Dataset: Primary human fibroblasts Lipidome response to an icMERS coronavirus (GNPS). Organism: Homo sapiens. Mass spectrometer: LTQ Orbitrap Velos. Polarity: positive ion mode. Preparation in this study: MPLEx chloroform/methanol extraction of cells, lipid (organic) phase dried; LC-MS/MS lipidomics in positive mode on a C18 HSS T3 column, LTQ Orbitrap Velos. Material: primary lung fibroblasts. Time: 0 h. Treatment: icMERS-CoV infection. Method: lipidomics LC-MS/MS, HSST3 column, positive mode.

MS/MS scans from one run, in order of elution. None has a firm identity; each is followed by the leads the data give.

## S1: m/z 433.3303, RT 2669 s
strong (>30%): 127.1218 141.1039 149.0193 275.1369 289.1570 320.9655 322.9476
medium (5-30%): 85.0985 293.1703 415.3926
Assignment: Tentative composition C27H45O4+. This scan alone may not settle the call. Much of the strong signal is not assigned to this ion.

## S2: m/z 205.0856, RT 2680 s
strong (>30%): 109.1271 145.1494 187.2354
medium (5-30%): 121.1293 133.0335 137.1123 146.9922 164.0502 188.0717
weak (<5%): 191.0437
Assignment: Tentative composition C12H13O3+. This scan alone may not settle the call. Much of the strong signal is not assigned to this ion.

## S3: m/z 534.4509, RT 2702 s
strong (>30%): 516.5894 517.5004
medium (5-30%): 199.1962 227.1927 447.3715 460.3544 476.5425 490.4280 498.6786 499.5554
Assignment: Tentative composition C33H60NO4+. This scan alone may not settle the call.

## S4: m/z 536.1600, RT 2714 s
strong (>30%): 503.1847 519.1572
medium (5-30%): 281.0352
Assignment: Likely siloxane background ion. This scan alone may not settle the call.

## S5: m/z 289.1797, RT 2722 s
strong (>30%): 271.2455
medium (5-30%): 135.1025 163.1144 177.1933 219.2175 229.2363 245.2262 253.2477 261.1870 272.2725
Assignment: Tentative composition C18H25O3+. Much of the strong signal is not assigned to this ion.

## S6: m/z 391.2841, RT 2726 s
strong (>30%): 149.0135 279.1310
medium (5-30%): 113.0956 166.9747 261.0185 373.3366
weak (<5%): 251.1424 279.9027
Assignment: Tentative composition C24H39O4+. This scan alone may not settle the call. Much of the strong signal is not assigned to this ion.

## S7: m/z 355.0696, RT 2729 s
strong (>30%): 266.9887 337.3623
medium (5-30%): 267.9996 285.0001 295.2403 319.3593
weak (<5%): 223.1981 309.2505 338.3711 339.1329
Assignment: Likely siloxane background ion. This scan alone may not settle the call.

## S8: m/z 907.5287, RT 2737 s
strong (>30%): 647.5931 [C42H79O4+]
medium (5-30%): 283.0072 625.6130
weak (<5%): 665.6368
Assignment: C47H81NaO13P+; most likely C47H81O13P as [M+Na]+. No structure assigned. Class: Glycerophospholipids. This scan alone may not settle the call.

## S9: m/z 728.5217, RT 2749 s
strong (>30%): 184.0367 [C4H11NO5P+]
medium (5-30%): 668.8304 669.5953 710.7406 711.6797
weak (<5%): 667.8304 670.6005 693.6721 710.0199
Assignment: C40H75NO8P+; most likely C40H74NO8P as [M+H]+. No structure assigned. Class: Glycerophospholipids.

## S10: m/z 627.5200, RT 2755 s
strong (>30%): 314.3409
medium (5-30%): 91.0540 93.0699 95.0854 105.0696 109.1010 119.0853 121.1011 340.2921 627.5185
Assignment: Fragments with one fitting formula: 121.1011 C9H13+, 119.0853 C9H11+, 109.1010 C8H13+, 105.0696 C8H9+, 95.0854 C7H11+, 93.0699 C7H9+, 91.0540 C7H7+.

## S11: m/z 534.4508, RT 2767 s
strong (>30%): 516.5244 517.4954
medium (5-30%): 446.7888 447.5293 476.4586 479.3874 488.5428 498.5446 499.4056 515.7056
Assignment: Tentative composition C33H60NO4+.

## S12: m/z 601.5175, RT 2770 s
strong (>30%): 95.0854 [C7H11+] 109.1009 [C8H13+] 121.1008 [C9H13+] 601.5167 [C39H69O4+ precursor]
medium (5-30%): 97.1010 [C7H13+] 123.1165 [C9H15+] 135.1164 [C10H15+] 149.1320 [C11H17+] 263.2360 [C18H31O+] 265.2515 [C18H33O+]
Assignment: C39H69O4+; most likely C39H70O5 as [M+H-H2O]+. No structure assigned.

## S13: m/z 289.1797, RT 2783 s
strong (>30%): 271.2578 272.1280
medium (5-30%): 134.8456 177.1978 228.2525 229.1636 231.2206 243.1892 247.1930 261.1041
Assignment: The ion is C18H25O3+. This scan alone may not settle the call. Much of the strong signal is not assigned to this ion.

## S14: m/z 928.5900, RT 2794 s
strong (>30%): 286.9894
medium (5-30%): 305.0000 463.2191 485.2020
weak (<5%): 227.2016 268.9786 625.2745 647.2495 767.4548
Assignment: Tentatively the lipid PI 40:6 (C49H83O13P, [M+NH4]+). This scan alone may not settle the call.

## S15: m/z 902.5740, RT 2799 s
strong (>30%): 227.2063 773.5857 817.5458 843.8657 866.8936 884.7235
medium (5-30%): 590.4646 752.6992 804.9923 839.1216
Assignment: Tentative composition C47H85NO13P+.
